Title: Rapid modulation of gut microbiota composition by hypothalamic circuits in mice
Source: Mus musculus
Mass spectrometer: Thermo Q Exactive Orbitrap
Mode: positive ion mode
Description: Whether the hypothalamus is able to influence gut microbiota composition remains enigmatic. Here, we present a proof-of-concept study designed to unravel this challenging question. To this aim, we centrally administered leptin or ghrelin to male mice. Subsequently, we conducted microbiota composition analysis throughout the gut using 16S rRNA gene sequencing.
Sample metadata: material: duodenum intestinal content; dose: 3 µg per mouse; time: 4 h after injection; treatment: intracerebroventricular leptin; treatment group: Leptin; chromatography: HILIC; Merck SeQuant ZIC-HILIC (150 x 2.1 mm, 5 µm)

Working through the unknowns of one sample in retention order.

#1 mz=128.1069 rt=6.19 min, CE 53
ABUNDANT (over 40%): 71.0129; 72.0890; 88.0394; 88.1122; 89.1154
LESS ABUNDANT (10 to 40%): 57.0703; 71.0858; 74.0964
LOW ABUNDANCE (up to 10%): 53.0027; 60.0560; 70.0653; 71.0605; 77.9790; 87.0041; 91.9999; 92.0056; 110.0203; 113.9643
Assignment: Fragment formulas: 71.0858 C5H11+, 57.0703 C4H9+, 53.0027 C3HO+. Best ion formula, uncertain: C7H14NO+. Some main peaks are unassigned, so the spectrum may be mixed.

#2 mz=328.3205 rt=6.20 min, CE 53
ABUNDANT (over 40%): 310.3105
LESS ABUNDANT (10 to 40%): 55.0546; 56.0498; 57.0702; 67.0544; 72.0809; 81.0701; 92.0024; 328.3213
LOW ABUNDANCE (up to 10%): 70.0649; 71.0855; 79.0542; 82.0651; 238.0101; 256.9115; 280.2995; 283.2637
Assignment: Likely formula C20H41NO2 ([M+H]+, ion C20H42NO2+). Likely class: Fatty Acyls. This scan alone may not settle the call.
Ranked candidates for C20H41NO2 [M+H]+: 2-(dimethylamino)ethyl hexadecanoate, CCCCCCCCCCCCCCCC(=O)OCCN(C)C (0.15); 1-(dimethylamino)ethyl hexadecanoate, CCCCCCCCCCCCCCCC(=O)OC(C)N(C)C (0.08); something else (0.77)

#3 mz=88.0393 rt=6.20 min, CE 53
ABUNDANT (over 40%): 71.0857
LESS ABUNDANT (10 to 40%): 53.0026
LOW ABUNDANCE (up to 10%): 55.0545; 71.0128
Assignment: Main product ions: 71.0128 C3H3O2+, 53.0026 C3HO+. The ion is C3H6NO2+. Some main peaks are unassigned, so the spectrum may be mixed. The spectrum may be mixed.

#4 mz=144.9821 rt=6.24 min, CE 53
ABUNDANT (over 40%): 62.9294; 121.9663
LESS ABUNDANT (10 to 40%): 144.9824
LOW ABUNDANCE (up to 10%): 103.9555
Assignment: Reads as inorganic or metal-containing ion.

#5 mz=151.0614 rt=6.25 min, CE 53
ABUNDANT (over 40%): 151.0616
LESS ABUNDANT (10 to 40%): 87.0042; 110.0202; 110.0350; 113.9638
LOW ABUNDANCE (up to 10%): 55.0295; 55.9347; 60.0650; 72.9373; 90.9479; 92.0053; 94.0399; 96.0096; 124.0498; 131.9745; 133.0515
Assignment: The ion is C6H7N4O+. This scan alone may not settle the call.

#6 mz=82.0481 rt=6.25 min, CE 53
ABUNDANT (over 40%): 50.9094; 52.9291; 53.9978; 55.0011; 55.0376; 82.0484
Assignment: The ion is C4H5N2+. What was isolated is the M+1 isotope of that ion.

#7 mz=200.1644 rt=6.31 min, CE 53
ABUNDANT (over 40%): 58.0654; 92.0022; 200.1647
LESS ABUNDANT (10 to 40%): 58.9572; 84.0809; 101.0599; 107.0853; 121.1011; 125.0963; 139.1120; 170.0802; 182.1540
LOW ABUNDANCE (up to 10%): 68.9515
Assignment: Assigned ions: 139.1120 C9H15O+, 125.0963 C8H13O+, 121.1011 C9H13+, 101.0599 C5H9O2+, 84.0809 C5H10N+, 58.0654 C3H8N+. Best ion formula, uncertain: C11H22NO2+.

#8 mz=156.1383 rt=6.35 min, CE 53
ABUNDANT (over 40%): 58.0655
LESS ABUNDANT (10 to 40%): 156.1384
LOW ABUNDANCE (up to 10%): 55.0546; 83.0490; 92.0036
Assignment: Fragment formulas: 83.0490 C5H7O+, 58.0655 C3H8N+. [M+H]+ of C9H17NO, probably Triacetonamine, CC1(C)CC(=O)CC(C)(C)N1. Likely class: Piperidines.
Ranked candidates for C9H17NO [M+H]+: Triacetonamine, CC1(C)CC(=O)CC(C)(C)N1 (0.85); something else (0.15)

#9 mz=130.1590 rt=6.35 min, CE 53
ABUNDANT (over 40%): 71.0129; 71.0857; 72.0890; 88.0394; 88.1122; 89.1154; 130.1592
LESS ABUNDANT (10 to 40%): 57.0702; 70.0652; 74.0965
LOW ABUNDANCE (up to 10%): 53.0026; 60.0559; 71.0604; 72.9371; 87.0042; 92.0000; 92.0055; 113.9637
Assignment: Peaks explained: 88.1122 C5H14N+, 74.0965 C4H12N+, 71.0857 C5H11+, 57.0702 C4H9+. The ion is C8H20N+. Some main peaks are unassigned, so the spectrum may be mixed.

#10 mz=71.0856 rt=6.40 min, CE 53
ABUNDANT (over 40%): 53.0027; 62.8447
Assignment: The ion is C5H11+. This ion alone may not settle the call. Some main peaks are unassigned, so the spectrum may be mixed.

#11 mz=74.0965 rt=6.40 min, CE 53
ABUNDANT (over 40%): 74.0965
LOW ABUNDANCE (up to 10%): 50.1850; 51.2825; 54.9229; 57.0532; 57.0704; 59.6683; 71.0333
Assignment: The ion is C4H12N+.

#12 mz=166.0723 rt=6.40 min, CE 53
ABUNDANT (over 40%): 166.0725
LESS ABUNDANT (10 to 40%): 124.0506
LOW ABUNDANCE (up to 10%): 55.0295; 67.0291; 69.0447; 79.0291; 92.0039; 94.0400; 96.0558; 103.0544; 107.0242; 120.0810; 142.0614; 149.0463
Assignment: Tentatively 7-MeG, Cn1cnc2nc(N)nc(O)c21 (C6H7N5O, [M+H]+).
Ranked candidates for C6H7N5O [M+H]+: 7-MeG, Cn1cnc2nc(N)nc(O)c21 (0.60); 2-amino-7,8-dihydro-3H-pteridin-4-one, Nc1nc2c(c(=O)[nH]1)N=CCN2 (0.06); 9-Methylguanine, Cn1cnc2c(O)nc(N)nc21 (0.06); something else (0.28)

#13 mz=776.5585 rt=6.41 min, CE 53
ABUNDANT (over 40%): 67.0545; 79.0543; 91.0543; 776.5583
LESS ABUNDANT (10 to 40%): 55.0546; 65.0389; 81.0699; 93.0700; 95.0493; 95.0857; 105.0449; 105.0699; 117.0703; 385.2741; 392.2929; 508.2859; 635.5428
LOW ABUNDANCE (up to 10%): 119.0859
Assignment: Fragments: 392.2929 C20H43NO4P+, 385.2741 C25H37O3+, 95.0493 C6H7O+, 91.0543 C7H7+, 79.0543 C6H7+, 67.0545 C5H7+. Best ion formula, uncertain: C45H79NO7P+.

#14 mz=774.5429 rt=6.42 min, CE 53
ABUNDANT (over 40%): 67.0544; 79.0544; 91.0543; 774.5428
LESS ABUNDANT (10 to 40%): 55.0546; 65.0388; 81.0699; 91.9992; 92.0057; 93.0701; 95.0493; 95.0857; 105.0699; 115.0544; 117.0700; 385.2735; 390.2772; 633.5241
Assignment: Assigned ions: 91.0543 C7H7+, 79.0544 C6H7+, 67.0544 C5H7+. Likely the lipid PE O-40:8 (C45H76NO7P, [M+H]+).

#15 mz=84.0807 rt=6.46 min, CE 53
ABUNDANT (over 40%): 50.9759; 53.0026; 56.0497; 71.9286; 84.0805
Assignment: Likely formula C5H9N ([M+H]+, ion C5H10N+). The spectrum may be mixed.
